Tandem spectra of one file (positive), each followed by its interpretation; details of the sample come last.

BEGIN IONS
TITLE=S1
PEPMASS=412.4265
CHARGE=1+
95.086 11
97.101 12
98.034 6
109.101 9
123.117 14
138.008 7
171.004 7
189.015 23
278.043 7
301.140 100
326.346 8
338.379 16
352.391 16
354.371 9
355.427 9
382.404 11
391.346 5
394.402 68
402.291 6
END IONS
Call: By mass alone: 123.117 C9H15+, 109.101 C8H13+, 97.101 C7H13+, 95.086 C7H11+. No formula scored well. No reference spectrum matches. Eluted at 50.1 min.

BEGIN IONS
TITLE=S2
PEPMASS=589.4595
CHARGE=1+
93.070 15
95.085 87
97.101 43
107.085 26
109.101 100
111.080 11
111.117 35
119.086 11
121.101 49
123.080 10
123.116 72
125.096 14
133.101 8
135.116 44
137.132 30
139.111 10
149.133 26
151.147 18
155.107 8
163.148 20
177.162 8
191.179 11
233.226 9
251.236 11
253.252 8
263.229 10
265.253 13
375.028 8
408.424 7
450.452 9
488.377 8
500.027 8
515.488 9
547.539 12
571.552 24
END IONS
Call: By mass alone: 163.148 C12H19+, 149.133 C11H17+, 137.132 C10H17+, 133.101 C10H13+, 121.101 C9H13+, 119.086 C9H11+, 111.117 C8H15+, 109.101 C8H13+, 107.085 C8H11+, 97.101 C7H13+, 95.085 C7H11+, 93.070 C7H9+. Ranked ion formulas (unconfirmed): C40H61O3+ 0.25. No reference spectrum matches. Eluted at 50.9 min.

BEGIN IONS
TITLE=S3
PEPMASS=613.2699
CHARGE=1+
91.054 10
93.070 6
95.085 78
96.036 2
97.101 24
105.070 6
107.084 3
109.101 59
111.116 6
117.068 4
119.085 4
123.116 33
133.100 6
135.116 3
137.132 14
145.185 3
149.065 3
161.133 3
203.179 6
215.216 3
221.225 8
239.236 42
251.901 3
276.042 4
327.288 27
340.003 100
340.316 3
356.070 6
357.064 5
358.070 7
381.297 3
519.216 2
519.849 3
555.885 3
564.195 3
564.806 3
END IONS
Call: By mass alone: 137.132 C10H17+, 111.116 C8H15+, 109.101 C8H13+, 105.070 C8H9+, 97.101 C7H13+, 95.085 C7H11+, 93.070 C7H9+, 91.054 C7H7+. No formula scored well. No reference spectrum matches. Eluted at 49.8 min.

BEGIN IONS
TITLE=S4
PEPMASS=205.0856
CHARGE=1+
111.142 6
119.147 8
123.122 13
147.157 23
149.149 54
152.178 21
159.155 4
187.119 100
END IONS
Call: Ion formula probably C12H13O3+. This scan alone may not settle the call. Some main peaks are unassigned, so the spectrum may be mixed. Eluted at 50.7 min.

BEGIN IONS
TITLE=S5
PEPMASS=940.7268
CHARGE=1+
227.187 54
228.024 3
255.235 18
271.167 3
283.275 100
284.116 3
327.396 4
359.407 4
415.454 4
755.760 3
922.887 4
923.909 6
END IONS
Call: Ion formula C50H102NO14+; adduct and structure open. This scan alone may not settle the call. Some main peaks are unassigned, so the spectrum may be mixed. Eluted at 50.5 min.

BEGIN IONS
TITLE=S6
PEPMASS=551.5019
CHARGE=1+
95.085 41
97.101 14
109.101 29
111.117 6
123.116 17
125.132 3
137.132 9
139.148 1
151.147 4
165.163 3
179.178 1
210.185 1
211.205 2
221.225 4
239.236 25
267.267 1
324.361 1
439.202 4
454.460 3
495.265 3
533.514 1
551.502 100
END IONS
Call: Ion formula C35H67O4+; adduct and structure open. Likely class: Glycerolipids. Eluted at 50.0 min.
Assigned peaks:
- 551.502 = precursor
- 239.236 = C16H31O+
- 221.225 = C16H29+
- 211.205 = C14H27O+
- 165.163 = C12H21+
- 151.147 = C11H19+
- 137.132 = C10H17+
- 125.132 = C9H17+
- 123.116 = C9H15+
- 111.117 = C8H15+
- 109.101 = C8H13+
- 97.101 = C7H13+
- 95.085 = C7H11+

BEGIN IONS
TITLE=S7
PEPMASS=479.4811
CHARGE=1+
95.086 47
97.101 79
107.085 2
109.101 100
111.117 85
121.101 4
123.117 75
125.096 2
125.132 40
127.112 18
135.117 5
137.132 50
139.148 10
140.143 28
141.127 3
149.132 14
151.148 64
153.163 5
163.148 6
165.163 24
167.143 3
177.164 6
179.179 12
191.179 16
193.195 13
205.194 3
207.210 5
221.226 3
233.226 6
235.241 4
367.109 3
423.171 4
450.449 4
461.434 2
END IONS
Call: By mass alone: 165.163 C12H21+, 163.148 C12H19+, 153.163 C11H21+, 151.148 C11H19+, 149.132 C11H17+, 140.143 C9H18N+, 139.148 C10H19+, 137.132 C10H17+, 135.117 C10H15+, 125.132 C9H17+, 123.117 C9H15+, 111.117 C8H15+, 109.101 C8H13+, 97.101 C7H13+, 95.086 C7H11+. No formula scored well. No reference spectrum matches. Eluted at 49.3 min.

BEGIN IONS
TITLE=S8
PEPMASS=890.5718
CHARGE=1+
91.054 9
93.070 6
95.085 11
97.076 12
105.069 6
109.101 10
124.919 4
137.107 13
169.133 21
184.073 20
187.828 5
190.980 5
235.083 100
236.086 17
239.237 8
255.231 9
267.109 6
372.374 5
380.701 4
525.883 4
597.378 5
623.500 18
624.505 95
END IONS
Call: By mass alone: 137.107 C8H13N2+, 109.101 C8H13+, 97.076 C5H9N2+, 93.070 C7H9+, 91.054 C7H7+. No formula scored well. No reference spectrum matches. Eluted at 50.0 min.

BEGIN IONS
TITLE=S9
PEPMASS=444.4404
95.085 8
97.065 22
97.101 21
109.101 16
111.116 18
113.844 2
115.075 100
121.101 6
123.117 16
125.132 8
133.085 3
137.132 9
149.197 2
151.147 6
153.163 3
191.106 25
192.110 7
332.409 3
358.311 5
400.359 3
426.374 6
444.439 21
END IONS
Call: By mass alone: 125.132 C9H17+, 123.117 C9H15+, 121.101 C9H13+, 111.116 C8H15+, 109.101 C8H13+, 97.101 C7H13+, 95.085 C7H11+. Ranked ion formulas (unconfirmed): C27H58NO3+ 0.46. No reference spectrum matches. Eluted at 50.4 min.

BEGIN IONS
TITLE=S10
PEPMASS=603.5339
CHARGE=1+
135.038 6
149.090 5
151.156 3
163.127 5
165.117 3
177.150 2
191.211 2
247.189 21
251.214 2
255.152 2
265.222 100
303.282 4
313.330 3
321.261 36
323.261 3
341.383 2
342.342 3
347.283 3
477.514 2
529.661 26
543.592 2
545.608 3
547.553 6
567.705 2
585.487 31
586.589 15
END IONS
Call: Ion formula probably C39H71O4+. Eluted at 51.1 min.

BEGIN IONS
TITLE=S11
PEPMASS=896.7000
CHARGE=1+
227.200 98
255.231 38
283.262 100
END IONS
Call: Tentatively CCCCCCCCCCCCCCCC(=O)OCCOCCOCCOCCOCCOCCOCCOCCOCCOCCOC(=O)CCCCCCCCCCC or a related isomer (C48H94O13, [M+NH4]+). Likely class: Glycerolipids. Eluted at 51.2 min.
Assigned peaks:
- 283.262 = C18H35O2+
- 255.231 = C16H31O2+
- 227.200 = C14H27O2+
Possible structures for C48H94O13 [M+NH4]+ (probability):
- 0.62 CCCCCCCCCCCCCCCC(=O)OCCOCCOCCOCCOCCOCCOCCOCCOCCOCCOC(=O)CCCCCCCCCCC
- 0.38 other

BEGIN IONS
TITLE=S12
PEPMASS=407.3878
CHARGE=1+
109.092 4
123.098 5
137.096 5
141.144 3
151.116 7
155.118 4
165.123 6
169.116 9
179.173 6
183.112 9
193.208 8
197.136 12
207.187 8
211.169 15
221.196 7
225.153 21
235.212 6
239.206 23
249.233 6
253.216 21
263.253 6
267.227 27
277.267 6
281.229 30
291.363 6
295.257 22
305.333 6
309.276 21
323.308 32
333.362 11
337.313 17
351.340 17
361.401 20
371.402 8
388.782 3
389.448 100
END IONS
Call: Ion formula C27H51O2+; adduct and structure open. This scan alone may not settle the call. Some main peaks are unassigned, so the spectrum may be mixed. Eluted at 49.3 min.

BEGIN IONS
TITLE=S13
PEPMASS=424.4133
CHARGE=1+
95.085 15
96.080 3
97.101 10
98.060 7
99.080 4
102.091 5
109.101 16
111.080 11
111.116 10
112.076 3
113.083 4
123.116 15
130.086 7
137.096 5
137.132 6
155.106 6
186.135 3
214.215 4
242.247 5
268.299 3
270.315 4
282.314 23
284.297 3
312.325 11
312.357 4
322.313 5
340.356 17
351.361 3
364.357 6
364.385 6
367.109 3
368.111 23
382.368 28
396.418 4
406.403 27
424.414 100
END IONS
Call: Ion formula C27H54NO2+; adduct and structure open. This scan alone may not settle the call. Eluted at 49.4 min.
Assigned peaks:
- 424.414 = precursor
- 406.403 = C27H52NO+ (H2O lost)
- 396.418 = C26H54NO+ (CO lost)
- 382.368 = C24H48NO2+ (C3H6 lost)
- 364.357 = C24H46NO+ (C3H8O lost)
- 351.361 = C24H47O+ (C3H7NO lost)
- 340.356 = C22H46NO+ (C5H8O lost)
- 312.325 = C20H42NO+
- 282.314 = C19H40N+
- 270.315 = C18H40N+
- 268.299 = C18H38N+
- 242.247 = C15H32NO+
- 214.215 = C13H28NO+
- 155.106 = C9H15O2+
- 137.132 = C10H17+
- 137.096 = C9H13O+
- 130.086 = C6H12NO2+
- 123.116 = C9H15+
- 112.076 = C6H10NO+
- 111.116 = C8H15+
- 111.080 = C7H11O+
- 109.101 = C8H13+
- 102.091 = C5H12NO+
- 99.080 = C6H11O+
- 98.060 = C5H8NO+
- 97.101 = C7H13+
- 96.080 = C6H10N+
- 95.085 = C7H11+

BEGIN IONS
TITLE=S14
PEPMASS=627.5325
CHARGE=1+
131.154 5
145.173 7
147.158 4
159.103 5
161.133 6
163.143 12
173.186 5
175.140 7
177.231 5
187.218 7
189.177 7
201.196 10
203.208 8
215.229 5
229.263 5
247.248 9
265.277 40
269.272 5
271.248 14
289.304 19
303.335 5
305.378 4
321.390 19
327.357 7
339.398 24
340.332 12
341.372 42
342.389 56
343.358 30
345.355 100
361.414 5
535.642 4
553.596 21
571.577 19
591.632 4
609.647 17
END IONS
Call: Ion formula C41H71O4+; adduct and structure open. This scan alone may not settle the call. Eluted at 49.8 min.

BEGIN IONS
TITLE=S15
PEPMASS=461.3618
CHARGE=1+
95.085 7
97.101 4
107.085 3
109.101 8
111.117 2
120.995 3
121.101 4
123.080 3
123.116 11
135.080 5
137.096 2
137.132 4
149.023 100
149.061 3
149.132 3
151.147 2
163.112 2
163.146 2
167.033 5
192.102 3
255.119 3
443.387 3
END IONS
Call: Likely formula C29H48O4 ([M+H]+, ion C29H49O4+). Likely class: Benzene and substituted derivatives. Eluted at 49.6 min.
Assigned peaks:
- 167.033 = C8H7O4+
- 149.023 = C8H5O3+
- 137.132 = C10H17+
- 135.080 = C9H11O+
- 123.116 = C9H15+
- 121.101 = C9H13+
- 109.101 = C8H13+
- 97.101 = C7H13+
- 95.085 = C7H11+
Possible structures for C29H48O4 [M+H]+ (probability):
- 0.19 1-O-decyl 2-O-undecyl benzene-1,2-dicarboxylate, CCCCCCCCCCCOC(=O)c1ccccc1C(=O)OCCCCCCCCCC
- 0.07 2-henicosoxycarbonylbenzoic acid, CCCCCCCCCCCCCCCCCCCCCOC(=O)c1ccccc1C(=O)O
- 0.03 1-O-decyl 2-O-(9-methyldecyl) benzene-1,2-dicarboxylate, CCCCCCCCCCOC(=O)c1ccccc1C(=O)OCCCCCCCCC(C)C
- 0.71 other

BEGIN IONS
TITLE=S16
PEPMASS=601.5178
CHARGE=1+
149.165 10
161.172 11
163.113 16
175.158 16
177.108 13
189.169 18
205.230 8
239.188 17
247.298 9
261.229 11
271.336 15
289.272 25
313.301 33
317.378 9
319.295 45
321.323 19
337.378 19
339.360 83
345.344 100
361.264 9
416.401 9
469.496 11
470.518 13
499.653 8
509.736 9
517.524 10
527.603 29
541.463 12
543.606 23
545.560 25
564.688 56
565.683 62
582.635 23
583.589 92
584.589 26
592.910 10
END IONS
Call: Ion formula probably C39H69O4+. Eluted at 49.7 min.

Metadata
Species: Homo sapiens
MS platform: LTQ Orbitrap Velos
Material: primary lung fibroblasts
Time: 24 h
Treatment: icMERS-CoV infection
Method: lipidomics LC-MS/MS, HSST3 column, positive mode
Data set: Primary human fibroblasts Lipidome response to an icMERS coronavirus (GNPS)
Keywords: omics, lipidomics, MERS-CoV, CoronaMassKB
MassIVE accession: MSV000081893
